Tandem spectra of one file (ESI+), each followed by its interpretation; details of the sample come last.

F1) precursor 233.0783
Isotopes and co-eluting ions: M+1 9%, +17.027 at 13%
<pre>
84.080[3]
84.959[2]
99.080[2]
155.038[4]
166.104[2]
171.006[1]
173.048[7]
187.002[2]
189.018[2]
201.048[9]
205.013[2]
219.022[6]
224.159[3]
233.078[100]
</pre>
Unknown. RT = 9.0 min Collision energy 32.

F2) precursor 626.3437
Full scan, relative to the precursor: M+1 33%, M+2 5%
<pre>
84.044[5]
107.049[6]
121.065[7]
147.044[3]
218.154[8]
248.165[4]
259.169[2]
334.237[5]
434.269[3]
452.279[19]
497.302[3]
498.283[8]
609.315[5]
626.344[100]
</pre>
Losses from the precursor: C5H7NO3 to 497.302. Low-mass fragments fit 121.065 C8H9O+, 107.049 C7H7O+, 84.044 C4H6NO+. Often a marker: 84.044 (glutamate or glutamine fragment); isomers are possible. RT = 9.0 min Collision energy 32.

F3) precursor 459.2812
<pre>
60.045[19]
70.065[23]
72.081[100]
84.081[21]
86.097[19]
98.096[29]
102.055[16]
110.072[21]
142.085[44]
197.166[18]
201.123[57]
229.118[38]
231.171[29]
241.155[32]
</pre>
Tentative composition C21H39N4O7+. (p = 0.58) The spectrum may be mixed. RT = 8.9 min Collision energy 32.
Assigned peaks: m/z 241.155 C12H21N2O3+ | m/z 231.171 C11H23N2O3+ | m/z 229.118 C10H17N2O4+ | m/z 201.123 C9H17N2O3+ | m/z 197.166 C11H21N2O+ | m/z 110.072 C5H8N3+ | m/z 102.055 C4H8NO2+ | m/z 98.096 C6H12N+ | m/z 86.097 C5H12N+ | m/z 84.081 C5H10N+ | m/z 72.081 C4H10N+ | m/z 70.065 C4H8N+ | m/z 60.045 C2H6NO+

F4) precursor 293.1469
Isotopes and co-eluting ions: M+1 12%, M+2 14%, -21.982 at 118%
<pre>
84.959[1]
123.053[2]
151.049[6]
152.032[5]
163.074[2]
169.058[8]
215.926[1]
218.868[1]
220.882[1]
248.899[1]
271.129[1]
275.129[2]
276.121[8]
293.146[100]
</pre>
A weak lead: FA 8:1 amide of glutamine, C13H22N2O4, [M+Na]+. This scan alone may not settle the call. (p = 0.53). RT = 8.9 min Collision energy 32.
Assigned peaks: m/z 293.146 precursor | m/z 276.121 C13H19NNaO4+ (loss of NH3) | m/z 169.058 C5H10N2NaO3+ (loss of C8H12O) | m/z 152.032 C5H7NNaO3+ (loss of C8H15NO) | m/z 151.049 C5H8N2NaO2+ (loss of C8H14O2) | m/z 123.053 C4H8N2NaO+ (loss of C9H14O3)

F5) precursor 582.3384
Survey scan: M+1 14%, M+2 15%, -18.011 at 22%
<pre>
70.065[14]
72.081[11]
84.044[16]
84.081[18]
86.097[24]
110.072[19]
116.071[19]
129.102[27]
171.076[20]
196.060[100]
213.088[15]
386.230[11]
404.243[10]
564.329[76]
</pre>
Losses from the precursor: H2O to 564.329. Ranked ion formulas (unconfirmed): C29H48N3O9+ (97% of fragment height). If right, neutral C29H47N3O9, [M+H]+. Assuming C29H48N3O9+: peaks explained: 564.329 C29H46N3O8+, 404.243 C23H34NO5+, 213.088 C9H13N2O4+, 196.060 C9H10NO4+, 171.076 C7H11N2O3+, 129.102 C6H13N2O+, 116.071 C5H10NO2+, 110.072 C5H8N3+, 86.097 C5H12N+, 84.081 C5H10N+, 84.044 C4H6NO+, 72.081 C4H10N+, 70.065 C4H8N+. RT = 8.9 min Collision energy 32.

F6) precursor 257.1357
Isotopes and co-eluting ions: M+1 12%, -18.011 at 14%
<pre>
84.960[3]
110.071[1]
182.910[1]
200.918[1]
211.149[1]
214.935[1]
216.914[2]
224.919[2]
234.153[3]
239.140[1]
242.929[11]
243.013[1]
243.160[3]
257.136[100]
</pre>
Likely inorganic or metal-containing ion. (p = 0.80). RT = 9.0 min Collision energy 32.

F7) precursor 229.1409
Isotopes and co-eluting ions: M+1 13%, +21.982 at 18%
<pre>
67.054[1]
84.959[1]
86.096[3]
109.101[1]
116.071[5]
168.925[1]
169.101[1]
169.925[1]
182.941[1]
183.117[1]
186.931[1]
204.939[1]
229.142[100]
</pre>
Likely inorganic or metal-containing ion. This scan alone may not settle the call. (p = 0.78). RT = 8.9 min Collision energy 32.

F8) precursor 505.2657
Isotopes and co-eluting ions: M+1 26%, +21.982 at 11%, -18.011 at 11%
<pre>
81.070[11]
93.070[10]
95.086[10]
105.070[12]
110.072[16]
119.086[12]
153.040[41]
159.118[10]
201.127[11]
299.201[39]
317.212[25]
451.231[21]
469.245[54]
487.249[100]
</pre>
C25H37N4O7+; most likely C25H36N4O7 as [M+H]+. No structure assigned. (p = 0.80). RT = 8.9 min Collision energy 32.
Assigned peaks: m/z 469.245 C25H33N4O5+ (loss of 2 H2O) | m/z 451.231 C22H33N3O7+• | m/z 317.212 C20H29O3+ (loss of C5H8N4O4) | m/z 299.201 C20H27O2+ | m/z 201.127 C14H17O+ | m/z 159.118 C12H15+ | m/z 119.086 C9H11+ | m/z 110.072 C5H8N3+ | m/z 105.070 C8H9+ | m/z 95.086 C7H11+ | m/z 93.070 C7H9+ | m/z 81.070 C6H9+

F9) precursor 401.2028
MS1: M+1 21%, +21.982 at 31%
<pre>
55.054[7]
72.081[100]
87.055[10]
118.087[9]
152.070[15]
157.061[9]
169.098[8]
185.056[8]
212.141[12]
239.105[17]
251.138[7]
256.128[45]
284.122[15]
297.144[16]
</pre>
Tentative composition C17H29N4O7+. (p = 0.73). RT = 8.9 min Collision energy 32.
Assigned peaks: m/z 297.144 C14H21N2O5+ (loss of C3H8N2O2) | m/z 239.105 C14H13N3O+• | m/z 185.056 C7H9N2O4+ | m/z 169.098 C8H13N2O2+ | m/z 157.061 C6H9N2O3+ | m/z 152.070 C8H10NO2+ | m/z 118.087 C5H12NO2+ | m/z 87.055 C3H7N2O+ | m/z 72.081 C4H10N+ | m/z 55.054 C4H7+

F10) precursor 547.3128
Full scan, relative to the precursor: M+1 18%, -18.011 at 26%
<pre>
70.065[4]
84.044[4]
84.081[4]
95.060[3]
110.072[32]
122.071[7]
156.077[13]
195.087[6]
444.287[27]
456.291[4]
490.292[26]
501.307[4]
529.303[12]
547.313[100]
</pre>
C28H43N4O7+; most likely C28H42N4O7 as [M+H]+. No structure assigned. (p = 0.74). RT = 8.9 min Collision energy 32.
Assigned peaks: m/z 547.313 precursor | m/z 529.303 C28H41N4O6+ (loss of H2O) | m/z 501.307 C27H41N4O5+ (loss of CH2O2) | m/z 490.292 C26H40N3O6+ (loss of C2H3NO) | m/z 444.287 C25H38N3O4+ (loss of C3H5NO3) | m/z 195.087 C7H15O6+ | m/z 156.077 C6H10N3O2+ | m/z 122.071 C6H8N3+ | m/z 110.072 C5H8N3+ | m/z 95.060 C5H7N2+ | m/z 84.081 C5H10N+ | m/z 84.044 C4H6NO+ | m/z 70.065 C4H8N+

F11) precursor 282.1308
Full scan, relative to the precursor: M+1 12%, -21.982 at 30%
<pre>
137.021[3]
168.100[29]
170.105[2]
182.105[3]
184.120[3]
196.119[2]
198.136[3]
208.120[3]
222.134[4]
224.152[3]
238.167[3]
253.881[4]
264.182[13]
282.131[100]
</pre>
C12H21NNaO5+; most likely C12H21NO5 as [M+Na]+. No structure assigned. This scan alone may not settle the call. (p = 0.92). RT = 9.0 min Collision energy 32.
Assigned peaks: m/z 282.131 precursor | m/z 222.134 C9H20NO5+ (loss of C3HNa) | m/z 168.100 C7H15NNaO2+ (loss of C5H6O3) | m/z 137.021 C5H6NaO3+ (loss of C7H15NO2)
Chance of each structure for C12H21NO5 [M+Na]+: COC(=O)C(CC(C)C)NC(=O)CCCC(=O)O 0.12 | something else 0.88

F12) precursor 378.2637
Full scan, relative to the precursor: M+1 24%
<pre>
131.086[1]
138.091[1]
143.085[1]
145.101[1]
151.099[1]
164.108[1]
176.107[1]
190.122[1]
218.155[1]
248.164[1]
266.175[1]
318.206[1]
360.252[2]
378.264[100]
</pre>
Ion formula C22H36NO4+; adduct and structure open. (p = 0.99). RT = 8.9 min Collision energy 32.
Assigned peaks: m/z 378.264 precursor | m/z 318.206 C19H28NO3+ (loss of C3H8O) | m/z 266.175 C15H24NO3+ (loss of C7H12O) | m/z 218.155 C14H20NO+ (loss of C8H16O3) | m/z 190.122 C12H16NO+ (loss of C10H20O3) | m/z 176.107 C11H14NO+ | m/z 164.108 C10H14NO+ | m/z 151.099 C9H13NO+• | m/z 145.101 C11H13+ | m/z 143.085 C11H11+ | m/z 138.091 C8H12NO+ | m/z 131.086 C10H11+

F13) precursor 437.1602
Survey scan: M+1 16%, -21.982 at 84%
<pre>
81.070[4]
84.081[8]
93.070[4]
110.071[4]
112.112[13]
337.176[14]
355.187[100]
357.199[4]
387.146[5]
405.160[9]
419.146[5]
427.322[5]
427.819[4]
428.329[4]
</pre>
C20H30NaO7S+; most likely C20H30O7S as [M+Na]+. No structure assigned. This scan alone may not settle the call. (p = 0.90). RT = 8.9 min Collision energy 32.
Assigned peaks: m/z 355.187 C20H28NaO4+ (loss of H2O3S) | m/z 81.070 C6H9+

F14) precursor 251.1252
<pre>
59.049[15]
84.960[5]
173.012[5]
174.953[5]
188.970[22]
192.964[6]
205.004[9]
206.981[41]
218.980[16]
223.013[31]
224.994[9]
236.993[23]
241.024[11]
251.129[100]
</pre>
Low-mass fragments fit 59.049 C3H7O+. The spectrum may be mixed. RT = 8.9 min Collision energy 32.

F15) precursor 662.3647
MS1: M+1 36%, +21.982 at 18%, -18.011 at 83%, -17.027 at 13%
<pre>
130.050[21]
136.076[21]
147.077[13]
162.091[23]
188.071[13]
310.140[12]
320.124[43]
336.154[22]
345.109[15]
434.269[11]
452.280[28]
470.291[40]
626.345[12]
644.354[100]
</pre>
Losses from the precursor: H2O to 644.354, 2 H2O to 626.345. Ranked ion formulas (unconfirmed): C34H52N3O10+ (100% of fragment height). If right, neutral C34H51N3O10, [M+H]+. Assuming C34H52N3O10+: fragment formulas: 644.354 C34H50N3O9+, 626.345 C34H48N3O8+, 470.291 C28H40NO5+, 452.280 C28H38NO4+, 434.269 C28H36NO3+, 345.109 C17H17N2O6+, 336.154 C16H22N3O5+, 320.124 C15H18N3O5+, 310.140 C14H20N3O5+, 188.071 C11H10NO2+, 162.091 C10H12NO+, 147.077 C5H11N2O3+, 136.076 C8H10NO+, 130.050 C5H8NO3+. RT = 8.9 min Collision energy 32.

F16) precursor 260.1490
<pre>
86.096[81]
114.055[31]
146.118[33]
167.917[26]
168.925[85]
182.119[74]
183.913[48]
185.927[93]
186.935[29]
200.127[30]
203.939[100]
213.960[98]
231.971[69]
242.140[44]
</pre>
Tentative composition C12H22NO5+. Much of the strong signal is not assigned to this ion. The spectrum may be mixed. RT = 8.9 min Collision energy 32.

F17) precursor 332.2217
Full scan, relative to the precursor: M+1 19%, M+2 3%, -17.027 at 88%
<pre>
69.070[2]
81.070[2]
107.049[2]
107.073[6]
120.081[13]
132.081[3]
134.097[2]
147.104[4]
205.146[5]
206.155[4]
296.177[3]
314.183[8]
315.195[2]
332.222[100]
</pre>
Tentative composition C20H30NO3+. (p = 0.61). RT = 8.9 min Collision energy 32.
Assigned peaks: m/z 332.222 precursor | m/z 315.195 C20H27O3+ (loss of NH3) | m/z 296.177 C20H24O2+• | m/z 206.155 C13H20NO+ (loss of C7H10O2) | m/z 205.146 C13H19NO+• | m/z 147.104 C10H13N+• | m/z 134.097 C9H12N+ (loss of C11H18O3) | m/z 132.081 C9H10N+ | m/z 120.081 C8H10N+ | m/z 107.073 C7H9N+• | m/z 107.049 C7H7O+ | m/z 81.070 C6H9+ | m/z 69.070 C5H9+

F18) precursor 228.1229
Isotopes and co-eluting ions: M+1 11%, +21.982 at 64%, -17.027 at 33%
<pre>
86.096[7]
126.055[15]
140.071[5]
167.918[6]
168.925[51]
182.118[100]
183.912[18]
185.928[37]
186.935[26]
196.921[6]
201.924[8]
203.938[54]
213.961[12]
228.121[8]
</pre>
Tentative composition C11H18NO4+. Much of the strong signal is not assigned to this ion. RT = 9.0 min Collision energy 32.

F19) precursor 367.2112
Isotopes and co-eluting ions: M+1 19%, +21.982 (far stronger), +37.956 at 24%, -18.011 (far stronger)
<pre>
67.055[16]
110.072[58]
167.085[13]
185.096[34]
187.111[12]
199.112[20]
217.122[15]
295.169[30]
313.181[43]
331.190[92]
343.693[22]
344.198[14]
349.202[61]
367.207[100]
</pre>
Losses from the precursor: H2O to 349.202, 2 H2O to 331.190. Low-mass fragments fit 110.072 C5H8N3+, 67.055 C5H7+. Often a marker: 110.072 (histidine immonium); isomers are possible. RT = 9.0 min Collision energy 32.

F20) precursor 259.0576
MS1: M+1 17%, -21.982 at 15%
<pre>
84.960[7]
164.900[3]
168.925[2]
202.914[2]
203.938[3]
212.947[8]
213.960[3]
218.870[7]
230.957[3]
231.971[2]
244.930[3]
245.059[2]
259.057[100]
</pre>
Likely inorganic or metal-containing ion. (p = 0.80). RT = 8.9 min Collision energy 32.

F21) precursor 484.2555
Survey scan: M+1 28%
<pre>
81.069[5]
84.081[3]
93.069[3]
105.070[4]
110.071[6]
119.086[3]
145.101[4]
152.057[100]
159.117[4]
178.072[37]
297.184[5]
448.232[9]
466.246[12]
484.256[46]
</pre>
Tentative composition C25H34N5O5+. This ion alone may not settle the call. (p = 0.80). RT = 8.9 min Collision energy 32.
Assigned peaks: m/z 484.256 precursor | m/z 466.246 C25H32N5O4+ (loss of H2O) | m/z 178.072 C7H8N5O+ | m/z 152.057 C5H6N5O+ | m/z 110.071 C5H8N3+ | m/z 81.069 C6H9+

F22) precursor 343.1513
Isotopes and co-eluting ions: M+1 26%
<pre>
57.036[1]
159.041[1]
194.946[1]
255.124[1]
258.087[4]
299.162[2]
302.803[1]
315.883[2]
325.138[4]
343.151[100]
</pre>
Tentative composition C18H24NaO5+. This scan alone may not settle the call. RT = 8.9 min Collision energy 32.

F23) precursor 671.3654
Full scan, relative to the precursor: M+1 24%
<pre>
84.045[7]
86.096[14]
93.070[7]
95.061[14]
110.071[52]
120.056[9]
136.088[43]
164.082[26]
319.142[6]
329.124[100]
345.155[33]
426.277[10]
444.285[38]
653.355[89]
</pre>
Losses from the precursor: H2O to 653.355. Low-mass fragments fit 120.056 C6H6N3+, 110.071 C5H8N3+, 95.061 C5H7N2+, 93.070 C7H9+, 86.096 C5H12N+, 84.045 C4H6NO+. Often a marker: 110.071 (histidine immonium); isomers are possible. Ranked ion formulas (unconfirmed): C35H51N4O9+ (100% of fragment height). RT = 8.9 min Collision energy 32.

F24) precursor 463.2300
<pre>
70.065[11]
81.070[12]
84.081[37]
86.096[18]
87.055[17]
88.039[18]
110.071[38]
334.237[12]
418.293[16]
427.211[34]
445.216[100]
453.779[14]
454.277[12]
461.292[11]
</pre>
Low-mass fragments fit 110.071 C5H8N3+, 88.039 C3H6NO2+, 87.055 C3H7N2O+, 86.096 C5H12N+, 84.081 C5H10N+, 81.070 C6H9+, 70.065 C4H8N+. Often a marker: 110.071 (histidine immonium), 86.096 (leucine or isoleucine immonium), 84.081 (lysine or pipecolate immonium); isomers are possible. The spectrum may be mixed. RT = 8.9 min Collision energy 32.

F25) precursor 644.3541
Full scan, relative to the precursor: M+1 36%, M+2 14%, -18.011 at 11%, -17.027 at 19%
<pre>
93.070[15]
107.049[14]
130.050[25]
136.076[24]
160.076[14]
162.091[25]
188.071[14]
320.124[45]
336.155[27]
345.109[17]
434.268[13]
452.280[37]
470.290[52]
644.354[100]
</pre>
Ranked ion formulas (unconfirmed): C34H50N3O9+ (96% of fragment height). If right, neutral C34H49N3O9, [M+H]+. Assuming C34H50N3O9+: main product ions: 470.290 C28H40NO5+, 452.280 C28H38NO4+, 434.268 C28H36NO3+, 345.109 C17H17N2O6+, 336.155 C16H22N3O5+, 320.124 C15H18N3O5+, 188.071 C11H10NO2+, 162.091 C10H12NO+, 160.076 C10H10NO+, 136.076 C8H10NO+, 130.050 C5H8NO3+, 107.049 C7H7O+, 93.070 C7H9+. RT = 8.9 min Collision energy 32.

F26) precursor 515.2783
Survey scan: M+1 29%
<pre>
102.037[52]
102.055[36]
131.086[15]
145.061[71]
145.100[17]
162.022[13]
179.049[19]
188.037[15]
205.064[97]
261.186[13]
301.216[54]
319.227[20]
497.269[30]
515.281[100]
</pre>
Tentative composition C25H43N2O7S+. (p = 0.86). RT = 9.0 min Collision energy 32.
Assigned peaks: m/z 515.281 precursor | m/z 497.269 C25H41N2O6S+ (loss of H2O) | m/z 319.227 C20H31O3+ (loss of C5H12N2O4S) | m/z 301.216 C20H29O2+ | m/z 261.186 C17H25O2+ | m/z 162.022 C5H8NO3S+ | m/z 145.100 C11H13+ | m/z 145.061 C5H9N2O3+ | m/z 131.086 C10H11+ | m/z 102.055 C4H8NO2+ | m/z 102.037 C4H8NS+

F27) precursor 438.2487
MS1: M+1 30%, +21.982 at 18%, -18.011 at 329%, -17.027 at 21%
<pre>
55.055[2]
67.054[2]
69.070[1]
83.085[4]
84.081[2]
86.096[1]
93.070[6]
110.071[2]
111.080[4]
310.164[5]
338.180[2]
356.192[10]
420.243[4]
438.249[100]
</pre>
Tentative composition C23H36NO7+. This ion alone may not settle the call. (p = 0.73). RT = 8.9 min Collision energy 32.
Assigned peaks: m/z 438.249 precursor | m/z 111.080 C7H11O+ | m/z 93.070 C7H9+ | m/z 86.096 C5H12N+ | m/z 84.081 C5H10N+ | m/z 83.085 C6H11+ | m/z 69.070 C5H9+ | m/z 67.054 C5H7+ | m/z 55.055 C4H7+

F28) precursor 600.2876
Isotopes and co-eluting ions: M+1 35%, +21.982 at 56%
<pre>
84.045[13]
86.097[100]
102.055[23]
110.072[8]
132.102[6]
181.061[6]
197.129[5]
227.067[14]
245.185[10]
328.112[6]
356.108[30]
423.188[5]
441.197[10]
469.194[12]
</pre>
C26H42N5O11+; most likely C26H41N5O11 as [M+H]+. No structure assigned. (p = 0.90). RT = 8.9 min Collision energy 32.
Assigned peaks: m/z 469.194 C20H29N4O9+ (loss of C6H13NO2) | m/z 441.197 C19H29N4O8+ (loss of C7H13NO3) | m/z 356.108 C14H18N3O8+ | m/z 227.067 C9H11N2O5+ | m/z 197.129 C10H17N2O2+ | m/z 181.061 C8H9N2O3+ | m/z 132.102 C6H14NO2+ | m/z 110.072 C5H8N3+ | m/z 102.055 C4H8NO2+ | m/z 86.097 C5H12N+ | m/z 84.045 C4H6NO+

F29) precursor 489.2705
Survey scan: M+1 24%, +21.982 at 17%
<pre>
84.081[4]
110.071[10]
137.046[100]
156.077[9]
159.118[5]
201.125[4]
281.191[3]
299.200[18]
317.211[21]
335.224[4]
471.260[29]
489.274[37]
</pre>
Tentative composition C25H37N4O6+. (p = 0.69). RT = 8.9 min Collision energy 32.
Assigned peaks: m/z 489.274 precursor | m/z 471.260 C25H35N4O5+ (loss of H2O) | m/z 317.211 C20H29O3+ (loss of C5H8N4O3) | m/z 299.200 C20H27O2+ (loss of C5H10N4O4) | m/z 159.118 C12H15+ | m/z 156.077 C6H10N3O2+ | m/z 137.046 C5H5N4O+ | m/z 110.071 C5H8N3+ | m/z 84.081 C5H10N+

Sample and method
Organism: Homo sapiens
Acquired on: Thermo Q Exactive HF-X Orbitrap
Run details: birth outcome: Not-live birth; material: seminal plasma; clinical group: low semen quality; seminal quality: LSQ
Dataset: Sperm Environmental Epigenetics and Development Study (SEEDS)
